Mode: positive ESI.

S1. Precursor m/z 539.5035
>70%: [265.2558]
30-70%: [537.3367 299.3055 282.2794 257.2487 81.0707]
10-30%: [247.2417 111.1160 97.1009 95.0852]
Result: Ion formula probably C34H67O4+. Some main peaks are unassigned, so the spectrum may be mixed. Retention time: 9.7 min.

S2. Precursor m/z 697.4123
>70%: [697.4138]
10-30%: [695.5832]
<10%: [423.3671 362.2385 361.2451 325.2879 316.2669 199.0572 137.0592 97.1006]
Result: Small ions: 97.1006 C7H13+. Retention time: 9.9 min.

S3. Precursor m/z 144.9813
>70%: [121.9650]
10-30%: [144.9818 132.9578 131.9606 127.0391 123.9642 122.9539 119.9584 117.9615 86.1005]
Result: Ion formula probably C5H2N2NaS+. Some main peaks are unassigned, so the spectrum may be mixed. Retention time: 8.2 min.

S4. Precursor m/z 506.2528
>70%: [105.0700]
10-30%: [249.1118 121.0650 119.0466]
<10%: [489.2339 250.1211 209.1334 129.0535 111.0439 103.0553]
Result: Ion C30H36NO6+, likely [M+NH4]+ of C30H32O6; structure open. Estimated probability 0.76. Retention time: 6.4 min.
Fragment ions: 250.1211 C17H16NO+; 249.1118 C14H17O4+; 209.1334 C16H17+; 121.0650 C8H9O+; 111.0439 C6H7O2+; 105.0700 C8H9+
Candidates for C30H32O6 [M+NH4]+, with the chance of each: Cc1ccc(C2OCC(C3OC(c4ccc(C)cc4)OC4COC(c5ccc(C)cc5)OC43)O2)cc1: 18%; not listed: 82%

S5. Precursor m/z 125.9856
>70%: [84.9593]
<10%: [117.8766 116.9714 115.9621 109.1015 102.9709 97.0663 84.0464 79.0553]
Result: Probably not a sample metabolite as such: calcium adduct ion, CaC3H4NO2+. Estimated probability 0.65. Retention time: 5.8 min.

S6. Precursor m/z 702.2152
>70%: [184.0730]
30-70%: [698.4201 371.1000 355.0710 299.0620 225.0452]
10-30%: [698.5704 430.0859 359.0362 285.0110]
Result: Reads as siloxane background ion. This scan alone may not settle the call. Estimated probability 0.93. Retention time: 8.5 min.

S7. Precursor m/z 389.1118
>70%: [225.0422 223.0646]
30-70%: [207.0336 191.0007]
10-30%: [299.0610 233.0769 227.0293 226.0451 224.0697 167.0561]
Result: Ion formula probably C20H16F3N2O3+. Estimated probability 0.66. Retention time: 5.7 min.
Fragment ions: 299.0610 C16H9F2N2O2+ (C4H7FO lost); 225.0422 C13H7NO3+•; 223.0646 C11H10FNO3+•; 207.0336 C10H6FNO3+•

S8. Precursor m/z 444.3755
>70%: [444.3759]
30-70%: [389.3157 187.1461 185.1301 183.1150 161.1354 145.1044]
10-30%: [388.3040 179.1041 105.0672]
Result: Not annotated. Retention time: 9.7 min.

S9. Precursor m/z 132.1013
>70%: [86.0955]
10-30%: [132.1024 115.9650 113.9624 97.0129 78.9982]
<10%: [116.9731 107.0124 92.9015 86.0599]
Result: [M+H]+ of C6H13NO2; a weak lead is Leucine, CC(C)CC(N)C(=O)O or something close to it. Estimated probability 0.51. Retention time: 6.7 min.
Fragment ions: 132.1024 C6H14NO2+ (precursor); 86.0955 C5H12N+ (CH2O2 lost); 86.0599 C4H8NO+ (C2H6O lost)
Candidates for C6H13NO2 [M+H]+, with the chance of each: Leucine, CC(C)CC(N)C(=O)O: 51%; Isoleucine, CCC(C)C(N)C(=O)O: 6%; not listed: 43%

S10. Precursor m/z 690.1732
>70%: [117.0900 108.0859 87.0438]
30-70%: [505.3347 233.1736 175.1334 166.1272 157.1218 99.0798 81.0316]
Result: Small ions: 87.0438 C4H7O2+. Retention time: 9.3 min.

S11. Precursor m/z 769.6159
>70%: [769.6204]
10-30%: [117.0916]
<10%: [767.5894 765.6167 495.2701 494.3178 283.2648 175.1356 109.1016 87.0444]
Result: Small ions: 117.0916 C6H13O2+, 109.1016 C8H13+, 87.0444 C4H7O2+. Retention time: 9.2 min.

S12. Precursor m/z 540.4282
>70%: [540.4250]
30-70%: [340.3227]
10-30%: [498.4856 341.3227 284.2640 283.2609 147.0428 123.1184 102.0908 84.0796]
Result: Ion formula probably C31H58NO6+. This scan alone may not settle the call. Retention time: 6.0 min.

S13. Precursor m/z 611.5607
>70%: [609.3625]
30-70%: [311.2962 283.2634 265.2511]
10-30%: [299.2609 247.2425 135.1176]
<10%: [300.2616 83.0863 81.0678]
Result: Small ions: 135.1176 C10H15+, 83.0863 C6H11+. Retention time: 9.5 min.

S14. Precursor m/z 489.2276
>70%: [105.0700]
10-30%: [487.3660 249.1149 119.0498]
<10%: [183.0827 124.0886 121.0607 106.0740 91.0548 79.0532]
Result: Ion formula probably C30H33O6+. This ion alone may not settle the call. Estimated probability 0.79. Retention time: 6.4 min.
Fragment ions: 119.0498 C8H7O+; 105.0700 C8H9+; 91.0548 C7H7+; 79.0532 C6H7+

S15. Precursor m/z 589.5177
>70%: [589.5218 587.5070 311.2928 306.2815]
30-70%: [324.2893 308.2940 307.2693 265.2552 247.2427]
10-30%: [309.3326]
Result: No annotation. Retention time: 9.0 min.

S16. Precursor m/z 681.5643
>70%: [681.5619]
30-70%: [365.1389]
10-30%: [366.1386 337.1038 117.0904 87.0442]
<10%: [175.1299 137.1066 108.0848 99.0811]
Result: Small ions: 137.1066 C8H13N2+, 99.0811 C6H11O+, 87.0442 C4H7O2+. Retention time: 9.5 min.

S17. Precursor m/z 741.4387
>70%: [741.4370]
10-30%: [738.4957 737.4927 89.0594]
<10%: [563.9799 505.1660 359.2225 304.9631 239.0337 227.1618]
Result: Small ions: 89.0594 C4H9O2+. Often a marker: 89.0594 (polyethylene glycol unit); isomers are possible. Retention time: 5.9 min.

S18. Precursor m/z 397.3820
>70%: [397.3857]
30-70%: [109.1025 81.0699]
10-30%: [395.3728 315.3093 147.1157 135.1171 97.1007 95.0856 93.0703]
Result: Ion formula probably C29H49+. Retention time: 9.4 min.

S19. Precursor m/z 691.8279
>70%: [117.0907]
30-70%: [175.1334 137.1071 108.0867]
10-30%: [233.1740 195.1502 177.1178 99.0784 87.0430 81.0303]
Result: Small ions: 137.1071 C8H13N2+. Retention time: 9.0 min.

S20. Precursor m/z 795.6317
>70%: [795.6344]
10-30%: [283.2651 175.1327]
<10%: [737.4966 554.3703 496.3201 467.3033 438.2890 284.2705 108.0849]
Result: Unassigned. Retention time: 9.4 min.

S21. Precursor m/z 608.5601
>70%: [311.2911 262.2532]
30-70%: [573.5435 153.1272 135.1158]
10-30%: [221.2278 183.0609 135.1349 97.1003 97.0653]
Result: Ion formula probably C38H74NO4+. Some main peaks are unassigned, so the spectrum may be mixed. Retention time: 8.6 min.

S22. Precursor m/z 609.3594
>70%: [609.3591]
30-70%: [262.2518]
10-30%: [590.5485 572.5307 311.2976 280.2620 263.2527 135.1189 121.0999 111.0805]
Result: Unknown. Retention time: 8.8 min.

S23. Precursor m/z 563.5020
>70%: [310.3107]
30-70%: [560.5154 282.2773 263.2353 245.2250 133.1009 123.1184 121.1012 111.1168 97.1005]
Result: Ion formula probably C36H67O4+. This scan alone may not settle the call. Retention time: 8.6 min.

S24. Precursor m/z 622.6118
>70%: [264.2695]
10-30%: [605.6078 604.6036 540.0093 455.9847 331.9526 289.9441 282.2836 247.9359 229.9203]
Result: Ion C40H80NO3+, likely [M+H]+ of C40H79NO3; structure open. Retention time: 9.8 min.

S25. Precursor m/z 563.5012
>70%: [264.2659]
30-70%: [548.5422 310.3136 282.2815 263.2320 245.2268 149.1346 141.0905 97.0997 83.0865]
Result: Ion formula probably C36H67O4+. This scan alone may not settle the call. Some main peaks are unassigned, so the spectrum may be mixed. Retention time: 9.0 min.

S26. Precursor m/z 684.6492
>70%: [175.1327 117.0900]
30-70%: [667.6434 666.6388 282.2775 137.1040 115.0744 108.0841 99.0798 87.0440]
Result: Ion formula probably C42H86NO5+. Class: Sphingolipids. Estimated probability 0.57. Retention time: 9.0 min.
Fragment ions: 666.6388 C42H84NO4+ (H2O lost); 282.2775 C18H36NO+; 175.1327 C9H19O3+; 117.0900 C6H13O2+; 115.0744 C6H11O2+; 99.0798 C6H11O+; 87.0440 C4H7O2+

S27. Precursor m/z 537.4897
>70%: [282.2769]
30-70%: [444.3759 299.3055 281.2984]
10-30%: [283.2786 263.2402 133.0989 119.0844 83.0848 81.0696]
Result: Small ions: 83.0848 C6H11+, 81.0696 C6H9+. Retention time: 8.9 min.

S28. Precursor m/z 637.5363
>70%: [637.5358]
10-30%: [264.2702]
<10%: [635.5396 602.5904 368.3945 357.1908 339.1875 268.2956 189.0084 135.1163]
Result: Small ions: 135.1163 C10H15+. Retention time: 9.7 min.

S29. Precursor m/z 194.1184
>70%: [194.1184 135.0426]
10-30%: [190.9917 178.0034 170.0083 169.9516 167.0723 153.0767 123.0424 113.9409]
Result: Ion formula probably C11H16NO2+. Some main peaks are unassigned, so the spectrum may be mixed. Retention time: 6.7 min.

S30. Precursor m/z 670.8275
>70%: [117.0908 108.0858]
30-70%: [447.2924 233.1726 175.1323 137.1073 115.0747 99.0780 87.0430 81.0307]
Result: Small ions: 137.1073 C8H13N2+, 87.0430 C4H7O2+. Retention time: 8.7 min.

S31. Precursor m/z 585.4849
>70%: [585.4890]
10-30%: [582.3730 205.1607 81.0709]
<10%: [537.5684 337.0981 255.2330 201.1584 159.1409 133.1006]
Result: The ion is C36H66NaO4+. This ion alone may not settle the call. Retention time: 8.7 min.

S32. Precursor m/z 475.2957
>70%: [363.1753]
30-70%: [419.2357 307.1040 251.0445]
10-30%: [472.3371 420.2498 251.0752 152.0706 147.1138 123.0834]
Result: Ion formula probably C28H44O4P+. This scan alone may not settle the call. Some main peaks are unassigned, so the spectrum may be mixed. Retention time: 7.1 min.

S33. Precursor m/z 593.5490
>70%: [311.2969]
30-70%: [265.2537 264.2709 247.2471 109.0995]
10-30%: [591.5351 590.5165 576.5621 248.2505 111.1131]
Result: Ion formula probably C38H73O4+. Some main peaks are unassigned, so the spectrum may be mixed. Retention time: 8.9 min.

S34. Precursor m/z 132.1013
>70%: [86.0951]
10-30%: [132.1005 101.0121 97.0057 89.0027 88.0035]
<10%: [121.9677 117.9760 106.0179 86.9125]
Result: Ion formula probably C6H14NO2+. This scan alone may not settle the call. Retention time: 8.4 min.

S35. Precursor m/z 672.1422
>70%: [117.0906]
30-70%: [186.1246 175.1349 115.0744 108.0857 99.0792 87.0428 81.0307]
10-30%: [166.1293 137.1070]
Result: Small ions: 137.1070 C8H13N2+. Retention time: 8.4 min.

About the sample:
Acquired on: maXis
Study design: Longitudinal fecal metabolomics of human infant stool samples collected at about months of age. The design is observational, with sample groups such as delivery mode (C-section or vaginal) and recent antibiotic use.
Run type: blank
Title: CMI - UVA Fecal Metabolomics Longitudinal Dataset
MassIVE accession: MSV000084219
